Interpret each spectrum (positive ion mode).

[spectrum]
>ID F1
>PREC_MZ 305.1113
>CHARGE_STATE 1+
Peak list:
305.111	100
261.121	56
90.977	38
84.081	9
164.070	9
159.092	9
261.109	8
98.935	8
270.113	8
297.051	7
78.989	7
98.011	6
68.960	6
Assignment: Ion formula probably C13H18N2NaO5+. Retention time: 173 s.
Annotated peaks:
- 305.111 C13H18N2NaO5+ (precursor)
- 261.121 C12H18N2NaO3+ loss of CO2
- 164.070 C9H10NO2+
- 159.092 C10H11N2+
- 98.011 C3H2N2O2+•
- 84.081 C5H10N+

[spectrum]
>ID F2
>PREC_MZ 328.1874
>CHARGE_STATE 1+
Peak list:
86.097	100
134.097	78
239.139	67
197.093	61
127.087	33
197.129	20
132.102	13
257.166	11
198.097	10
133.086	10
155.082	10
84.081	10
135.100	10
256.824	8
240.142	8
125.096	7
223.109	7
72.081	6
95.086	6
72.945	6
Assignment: Low-mass fragments fit 155.082 C7H11N2O2+, 134.097 C9H12N+, 133.086 C6H13O3+, 132.102 C6H14NO2+, 127.087 C6H11N2O+, 125.096 C8H13O+, 95.086 C7H11+, 86.097 C5H12N+, 84.081 C5H10N+, 72.081 C4H10N+. Possible markers: 86.097 (leucine or isoleucine immonium). Ranked ion formulas (unconfirmed): C15H26N3O5+ (83% of fragment height). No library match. Retention time: 172 s.

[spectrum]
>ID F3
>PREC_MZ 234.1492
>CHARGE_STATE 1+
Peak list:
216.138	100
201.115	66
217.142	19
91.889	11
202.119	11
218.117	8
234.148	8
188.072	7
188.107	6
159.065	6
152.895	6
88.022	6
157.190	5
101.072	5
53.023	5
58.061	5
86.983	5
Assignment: Composition C14H20NO2+; not identified further. A better scan would help confirm this. Retention time: 174 s.
Annotated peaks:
- 234.148 C14H20NO2+ (precursor)
- 218.117 C13H16NO2+ loss of CH4
- 216.138 C14H18NO+ loss of H2O
- 201.115 C13H15NO+•
- 188.107 C12H14NO+ loss of C2H6O

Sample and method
Organism or sample type: Mus musculus
Instrument: Q Exactive
Study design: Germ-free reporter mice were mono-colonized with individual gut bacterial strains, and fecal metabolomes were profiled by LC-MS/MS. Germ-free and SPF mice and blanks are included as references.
Run details: treatment: mono-colonized with Fusicatenibacter saccharivorans; material: feces
Title: Mono-Colonized GF Reporter Mice
MassIVE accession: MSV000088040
